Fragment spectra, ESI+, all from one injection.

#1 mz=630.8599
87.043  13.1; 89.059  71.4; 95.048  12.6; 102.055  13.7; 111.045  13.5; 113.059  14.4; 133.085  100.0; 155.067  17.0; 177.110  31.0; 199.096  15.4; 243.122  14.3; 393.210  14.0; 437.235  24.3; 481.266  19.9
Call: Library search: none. No formula scored well. Small ions: 102.055 C4H8NO2+, 89.059 C4H9O2+, 87.043 C4H7O2+. tR 3.9 min.

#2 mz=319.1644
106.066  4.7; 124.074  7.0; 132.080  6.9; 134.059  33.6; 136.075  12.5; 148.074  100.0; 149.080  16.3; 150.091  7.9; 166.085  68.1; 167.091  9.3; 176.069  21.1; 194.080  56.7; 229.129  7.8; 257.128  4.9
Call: C17H23N2O4+; most likely C17H22N2O4 as [M+H]+. No structure assigned. tR 3.9 min.
Peak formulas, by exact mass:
  m/z 257.128 C15H17N2O2+
  m/z 194.080 C10H12NO3+
  m/z 176.069 C10H10NO2+
  m/z 166.085 C9H12NO2+
  m/z 150.091 C9H12NO+
  m/z 148.074 C9H10NO+
  m/z 136.075 C8H10NO+
  m/z 134.059 C8H8NO+
  m/z 132.080 C9H10N+
  m/z 124.074 C7H10NO+
  m/z 106.066 C7H8N+

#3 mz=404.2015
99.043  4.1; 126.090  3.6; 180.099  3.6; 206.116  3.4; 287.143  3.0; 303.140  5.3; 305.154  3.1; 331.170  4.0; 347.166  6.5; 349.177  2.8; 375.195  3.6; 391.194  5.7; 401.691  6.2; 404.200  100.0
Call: Best ion formula, uncertain: C20H31NNaO6+. Another ion of the same compound would help confirm this. tR 3.6 min.
Peak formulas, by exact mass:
  m/z 404.200 C20H31NNaO6+ (precursor)
  m/z 287.143 C12H24NaO6+
  m/z 206.116 C12H16NO2+
  m/z 126.090 C7H12NO+
  m/z 99.043 C5H7O2+

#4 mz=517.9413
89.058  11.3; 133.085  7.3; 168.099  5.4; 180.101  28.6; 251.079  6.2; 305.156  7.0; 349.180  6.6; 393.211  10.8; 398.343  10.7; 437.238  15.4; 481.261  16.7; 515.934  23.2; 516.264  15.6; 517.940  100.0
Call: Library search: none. No formula scored well. Small ions: 89.058 C4H9O2+. tR 4.0 min.

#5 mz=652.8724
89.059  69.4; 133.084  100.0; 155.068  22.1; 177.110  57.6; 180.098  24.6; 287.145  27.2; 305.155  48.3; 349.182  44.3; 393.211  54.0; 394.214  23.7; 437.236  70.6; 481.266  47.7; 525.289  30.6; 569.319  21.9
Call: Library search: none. No formula scored well. Small ions: 89.059 C4H9O2+. tR 3.9 min.

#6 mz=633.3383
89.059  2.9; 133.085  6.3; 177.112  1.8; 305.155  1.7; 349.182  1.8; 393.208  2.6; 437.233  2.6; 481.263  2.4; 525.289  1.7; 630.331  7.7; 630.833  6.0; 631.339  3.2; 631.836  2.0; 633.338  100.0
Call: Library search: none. No formula scored well. Small ions: 89.059 C4H9O2+. tR 3.9 min.

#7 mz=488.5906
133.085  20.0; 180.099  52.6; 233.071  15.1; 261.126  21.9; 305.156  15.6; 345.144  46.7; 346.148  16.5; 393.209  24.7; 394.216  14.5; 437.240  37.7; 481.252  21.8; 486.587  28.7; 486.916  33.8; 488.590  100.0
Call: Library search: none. No formula scored well. tR 4.0 min.

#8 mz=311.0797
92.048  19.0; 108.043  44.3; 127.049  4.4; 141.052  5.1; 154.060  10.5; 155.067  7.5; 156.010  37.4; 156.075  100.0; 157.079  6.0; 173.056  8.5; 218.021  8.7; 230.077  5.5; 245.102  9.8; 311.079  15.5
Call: Likely Sulfadimethoxine, COc1cc(NS(=O)(=O)c2ccc(N)cc2)nc(OC)n1 (C12H14N4O4S, [M+H]+). tR 3.8 min.
Possible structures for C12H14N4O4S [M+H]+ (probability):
  Sulfadimethoxine, COc1cc(NS(=O)(=O)c2ccc(N)cc2)nc(OC)n1: 79%
  sulphamoprine, COc1cc(OC)nc(NS(=O)(=O)c2ccc(N)cc2)n1: 9%
  Sulfadoxine, COc1ncnc(NS(=O)(=O)c2ccc(N)cc2)c1OC: 5%
  none of these: 7%
Peak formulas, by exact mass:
  m/z 311.079 C12H15N4O4S+ (precursor)
  m/z 245.102 C12H13N4O2+
  m/z 218.021 C6H8N3O4S+ from *S(=O)(=O)Nc1cc(OC)nc(OC)n1
  m/z 156.075 C6H10N3O2+ from *Nc1cc(OC)nc(OC)n1
  m/z 156.010 C6H6NO2S+ from *S(=O)(=O)c1ccc(N)cc1
  m/z 154.060 C6H8N3O2+ from *Nc1cc(OC)nc(OC)n1
  m/z 127.049 C5H7N2O2+
  m/z 108.043 C6H6NO+
  m/z 92.048 C6H6N+ from *c1ccc(N)cc1

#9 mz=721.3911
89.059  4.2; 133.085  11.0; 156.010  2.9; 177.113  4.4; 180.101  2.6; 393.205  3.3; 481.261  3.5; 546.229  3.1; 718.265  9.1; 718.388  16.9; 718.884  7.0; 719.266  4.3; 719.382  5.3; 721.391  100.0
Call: Best ion formula, uncertain: C43H53N4O6+. A better scan would help confirm this. tR 4.0 min.
Peak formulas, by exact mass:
  m/z 721.391 C43H53N4O6+ (precursor)
  m/z 546.229 C34H32N3O4+
  m/z 180.101 C10H14NO2+

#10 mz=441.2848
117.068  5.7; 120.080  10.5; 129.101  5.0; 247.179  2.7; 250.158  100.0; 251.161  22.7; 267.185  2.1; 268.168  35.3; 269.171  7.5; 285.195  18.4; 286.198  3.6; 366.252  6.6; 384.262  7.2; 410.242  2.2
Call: C25H37N4O3+; most likely C25H36N4O3 as [M+H]+. No structure assigned. tR 3.9 min.
Possible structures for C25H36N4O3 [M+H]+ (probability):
  CNC(=O)NC(C(=O)NC(Cc1ccccc1)CC(O)C(N)Cc1ccccc1)C(C)C (in silico): 17%
  none of these: 83%
Peak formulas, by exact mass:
  m/z 384.262 C23H34N3O2+
  m/z 366.252 C23H32N3O+
  m/z 285.195 C18H25N2O+
  m/z 268.168 C18H22NO+
  m/z 250.158 C18H20N+
  m/z 129.101 C6H13N2O+
  m/z 120.080 C8H10N+
  m/z 117.068 C9H9+

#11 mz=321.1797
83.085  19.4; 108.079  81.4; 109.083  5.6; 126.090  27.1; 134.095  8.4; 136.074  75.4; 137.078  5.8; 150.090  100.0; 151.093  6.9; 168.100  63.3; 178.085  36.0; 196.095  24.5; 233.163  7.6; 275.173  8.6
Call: Best ion formula, uncertain: C17H25N2O4+. Another ion of the same compound would help confirm this. tR 3.9 min.
Peak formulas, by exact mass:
  m/z 275.173 C16H23N2O2+
  m/z 233.163 C14H21N2O+
  m/z 196.095 C10H14NO3+
  m/z 178.085 C10H12NO2+
  m/z 168.100 C9H14NO2+
  m/z 150.090 C9H12NO+
  m/z 136.074 C8H10NO+
  m/z 134.095 C9H12N+
  m/z 126.090 C7H12NO+
  m/z 108.079 C7H10N+
  m/z 83.085 C6H11+

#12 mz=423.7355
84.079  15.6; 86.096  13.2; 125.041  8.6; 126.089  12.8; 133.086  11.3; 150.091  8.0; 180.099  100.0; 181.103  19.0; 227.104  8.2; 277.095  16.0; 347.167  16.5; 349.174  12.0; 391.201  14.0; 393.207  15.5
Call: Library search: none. No formula scored well. Small ions: 86.096 C5H12N+, 84.079 C5H10N+. tR 3.6 min.

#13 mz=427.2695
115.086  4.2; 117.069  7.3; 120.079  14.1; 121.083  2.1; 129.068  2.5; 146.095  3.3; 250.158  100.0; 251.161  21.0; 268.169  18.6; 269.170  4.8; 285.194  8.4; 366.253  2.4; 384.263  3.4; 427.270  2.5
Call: [M+H]+ of C24H34N4O3; best candidate, uncertain: CC(C)C(NC(N)=O)C(=O)NC(Cc1ccccc1)CC(O)C(N)Cc1ccccc1. A better scan would help confirm this. tR 3.7 min.
Possible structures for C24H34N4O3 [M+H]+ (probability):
  CC(C)C(NC(N)=O)C(=O)NC(Cc1ccccc1)CC(O)C(N)Cc1ccccc1: 68%
  none of these: 32%
Peak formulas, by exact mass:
  m/z 427.270 C24H35N4O3+ (precursor)
  m/z 285.194 C18H25N2O+
  m/z 268.169 C18H22NO+
  m/z 250.158 C18H20N+
  m/z 120.079 C8H10N+
  m/z 117.069 C9H9+
  m/z 115.086 C5H11N2O+

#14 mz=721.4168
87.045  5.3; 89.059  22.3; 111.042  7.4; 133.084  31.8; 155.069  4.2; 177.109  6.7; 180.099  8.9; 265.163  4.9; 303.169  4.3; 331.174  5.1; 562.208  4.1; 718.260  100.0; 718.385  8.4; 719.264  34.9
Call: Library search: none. No formula scored well. Small ions: 89.059 C4H9O2+, 87.045 C4H7O2+. tR 4.0 min.

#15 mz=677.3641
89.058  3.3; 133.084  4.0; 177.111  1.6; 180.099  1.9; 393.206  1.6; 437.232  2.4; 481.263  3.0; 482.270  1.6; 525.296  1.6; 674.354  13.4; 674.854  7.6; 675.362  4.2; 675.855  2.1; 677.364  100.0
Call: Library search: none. No formula scored well. Small ions: 89.058 C4H9O2+. tR 3.9 min.

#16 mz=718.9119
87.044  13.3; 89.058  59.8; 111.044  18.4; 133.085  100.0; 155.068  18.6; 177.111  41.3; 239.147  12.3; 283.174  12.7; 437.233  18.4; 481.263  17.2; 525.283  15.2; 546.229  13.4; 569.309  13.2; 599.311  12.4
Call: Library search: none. No formula scored well. Small ions: 89.058 C4H9O2+, 87.044 C4H7O2+. tR 4.0 min.

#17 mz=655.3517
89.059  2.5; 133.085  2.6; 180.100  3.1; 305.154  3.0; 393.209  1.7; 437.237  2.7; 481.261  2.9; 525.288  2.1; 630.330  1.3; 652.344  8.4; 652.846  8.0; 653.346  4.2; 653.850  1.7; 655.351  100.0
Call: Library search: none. No formula scored well. Small ions: 89.059 C4H9O2+. tR 3.8 min.

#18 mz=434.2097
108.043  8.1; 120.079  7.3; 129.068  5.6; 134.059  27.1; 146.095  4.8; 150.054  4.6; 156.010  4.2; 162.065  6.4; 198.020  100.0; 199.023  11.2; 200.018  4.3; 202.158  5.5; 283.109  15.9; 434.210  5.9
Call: Likely CC(=O)Nc1ccc(S(=O)(=O)N(CC(C)C)CC(O)C(N)Cc2ccccc2)cc1 (C22H31N3O4S, [M+H]+). tR 4.0 min.
Possible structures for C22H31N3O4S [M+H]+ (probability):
  CC(=O)Nc1ccc(S(=O)(=O)N(CC(C)C)CC(O)C(N)Cc2ccccc2)cc1: 77%
  none of these: 23%
Peak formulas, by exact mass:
  m/z 434.210 C22H32N3O4S+ (precursor)
  m/z 202.158 C14H20N+
  m/z 198.020 C8H8NO3S+ from *S(=O)(=O)c1ccc(NC(C)=O)cc1
  m/z 162.065 C8H8N3O+
  m/z 156.010 C6H6NO2S+
  m/z 150.054 C8H8NO2+
  m/z 146.095 C10H12N+
  m/z 134.059 C8H8NO+ from *c1ccc(NC(C)=O)cc1
  m/z 129.068 C10H9+
  m/z 120.079 C8H10N+ from *C(N)Cc1ccccc1
  m/z 108.043 C6H6NO+

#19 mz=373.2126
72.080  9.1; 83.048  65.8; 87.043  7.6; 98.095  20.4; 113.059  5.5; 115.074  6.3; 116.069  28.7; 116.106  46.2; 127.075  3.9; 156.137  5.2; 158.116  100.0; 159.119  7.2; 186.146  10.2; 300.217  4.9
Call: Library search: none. Ranked ion formulas (unconfirmed): C18H33N2O4S+ 0.11. Small ions: 116.069 C5H10NO2+, 98.095 C6H12N+, 87.043 C4H7O2+, 72.080 C4H10N+. tR 3.6 min.

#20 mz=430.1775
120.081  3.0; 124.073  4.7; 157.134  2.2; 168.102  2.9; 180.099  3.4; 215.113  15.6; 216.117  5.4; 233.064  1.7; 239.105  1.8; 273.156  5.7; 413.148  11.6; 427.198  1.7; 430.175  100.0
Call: [M+Na]+ of C20H29N3O4S; best candidate, uncertain: CC(C)(O)CN(CC(O)C(N)Cc1ccccc1)S(=O)(=O)c1ccc(N)cc1. Class: Benzene and substituted derivatives. Another ion of the same compound would help confirm this. tR 3.5 min.
Peak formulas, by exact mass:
  m/z 430.175 C20H29N3NaO4S+ (precursor)
  m/z 413.148 C20H26N2NaO4S+
  m/z 215.113 C11H16N2NaO+
  m/z 157.134 C8H17N2O+
  m/z 120.081 C8H10N+

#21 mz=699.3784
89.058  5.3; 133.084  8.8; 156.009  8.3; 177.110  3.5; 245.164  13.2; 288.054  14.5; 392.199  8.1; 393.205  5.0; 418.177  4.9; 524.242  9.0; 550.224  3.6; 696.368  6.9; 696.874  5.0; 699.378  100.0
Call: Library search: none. No formula scored well. Small ions: 89.058 C4H9O2+. tR 4.0 min.

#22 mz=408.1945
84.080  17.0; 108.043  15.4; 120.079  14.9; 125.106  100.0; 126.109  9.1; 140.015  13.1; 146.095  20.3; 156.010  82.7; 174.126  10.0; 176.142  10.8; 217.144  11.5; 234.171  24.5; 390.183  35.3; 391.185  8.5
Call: [M+H]+ of C20H29N3O4S; best candidate, uncertain: CC(C)(O)CN(CC(O)C(N)Cc1ccccc1)S(=O)(=O)c1ccc(N)cc1. Class: Benzene and substituted derivatives. tR 3.5 min.
Possible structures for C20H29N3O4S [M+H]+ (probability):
  CC(C)(O)CN(CC(O)C(N)Cc1ccccc1)S(=O)(=O)c1ccc(N)cc1: 54%
  none of these: 46%
Peak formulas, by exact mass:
  m/z 390.183 C20H28N3O3S+
  m/z 176.142 C12H18N+
  m/z 174.126 C12H16N+
  m/z 156.010 C6H6NO2S+
  m/z 146.095 C10H12N+
  m/z 140.015 C6H6NOS+
  m/z 125.106 C7H13N2+
  m/z 120.079 C8H10N+
  m/z 108.043 C6H6NO+
  m/z 84.080 C5H10N+

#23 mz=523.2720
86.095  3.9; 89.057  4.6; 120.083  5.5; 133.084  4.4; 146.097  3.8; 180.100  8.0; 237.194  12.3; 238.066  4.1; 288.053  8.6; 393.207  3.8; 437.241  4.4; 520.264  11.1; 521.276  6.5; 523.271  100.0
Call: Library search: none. No formula scored well. Small ions: 89.057 C4H9O2+, 86.095 C5H12N+. tR 3.6 min.

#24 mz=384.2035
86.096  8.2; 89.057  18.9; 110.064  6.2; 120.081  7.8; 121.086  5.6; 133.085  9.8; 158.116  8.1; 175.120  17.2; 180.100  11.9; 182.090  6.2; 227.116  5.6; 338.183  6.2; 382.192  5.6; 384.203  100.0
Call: [M+Na]+ of C23H27N3O; best candidate, uncertain: Prenoxdiazine, c1ccc(C(Cc2noc(CCN3CCCCC3)n2)c2ccccc2)cc1. A better scan would help confirm this. tR 3.6 min.
Possible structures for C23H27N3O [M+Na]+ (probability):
  Prenoxdiazine, c1ccc(C(Cc2noc(CCN3CCCCC3)n2)c2ccccc2)cc1: 58%
  none of these: 42%
Peak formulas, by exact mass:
  m/z 384.203 C23H27N3NaO+ (precursor)
  m/z 227.116 C14H15N2O+
  m/z 120.081 C8H10N+
  m/z 86.096 C5H12N+

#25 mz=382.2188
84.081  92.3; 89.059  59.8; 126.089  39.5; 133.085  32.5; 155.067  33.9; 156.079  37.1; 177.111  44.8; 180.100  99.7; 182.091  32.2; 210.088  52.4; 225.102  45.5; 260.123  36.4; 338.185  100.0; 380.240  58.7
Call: Best ion formula, uncertain: C20H32NO6+. A better scan would help confirm this. tR 3.6 min.
Peak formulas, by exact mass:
  m/z 210.088 C14H12NO+
  m/z 180.100 C10H14NO2+
  m/z 177.111 C8H17O4+
  m/z 156.079 C11H10N+
  m/z 155.067 C8H11O3+
  m/z 133.085 C6H13O3+
  m/z 126.089 C7H12NO+
  m/z 89.059 C4H9O2+
  m/z 84.081 C5H10N+

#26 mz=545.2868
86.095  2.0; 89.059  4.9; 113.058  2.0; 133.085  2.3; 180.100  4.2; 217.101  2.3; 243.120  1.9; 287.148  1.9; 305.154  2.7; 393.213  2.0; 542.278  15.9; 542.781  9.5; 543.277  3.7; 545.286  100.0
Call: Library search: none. No formula scored well. Small ions: 89.059 C4H9O2+, 86.095 C5H12N+. tR 3.7 min.

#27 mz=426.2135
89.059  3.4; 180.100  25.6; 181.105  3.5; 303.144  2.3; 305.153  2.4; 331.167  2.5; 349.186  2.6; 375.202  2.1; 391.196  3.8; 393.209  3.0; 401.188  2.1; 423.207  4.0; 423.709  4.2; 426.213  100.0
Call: Best ion formula, uncertain: C22H28N5O4+. A better scan would help confirm this. tR 3.6 min.
Peak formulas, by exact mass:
  m/z 426.213 C22H28N5O4+ (precursor)
  m/z 180.100 C10H14NO2+

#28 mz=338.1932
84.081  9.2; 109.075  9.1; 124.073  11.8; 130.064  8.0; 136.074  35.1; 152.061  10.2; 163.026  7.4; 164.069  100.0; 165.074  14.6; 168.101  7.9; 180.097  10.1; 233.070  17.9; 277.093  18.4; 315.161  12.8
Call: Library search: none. No formula scored well. Small ions: 109.075 C6H9N2+, 84.081 C5H10N+. tR 3.4 min.

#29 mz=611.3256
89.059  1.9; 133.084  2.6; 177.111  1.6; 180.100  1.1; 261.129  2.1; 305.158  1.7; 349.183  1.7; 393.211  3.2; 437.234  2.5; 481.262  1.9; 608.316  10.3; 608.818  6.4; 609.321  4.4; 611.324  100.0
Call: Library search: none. No formula scored well. Small ions: 89.059 C4H9O2+. tR 3.8 min.

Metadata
Source: Homo sapiens
Mass spectrometer: maXis
Preparation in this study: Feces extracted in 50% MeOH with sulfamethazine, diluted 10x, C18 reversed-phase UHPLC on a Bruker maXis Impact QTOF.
Material: feces
Method: C18 RP-UHPLC, Bruker maXis Impact
Extract: 50% methanol
Clinical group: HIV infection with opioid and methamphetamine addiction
Treatment: no buffer
Project: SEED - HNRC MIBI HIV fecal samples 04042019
Keywords: CMI, SEED, HIV, fecal, Human
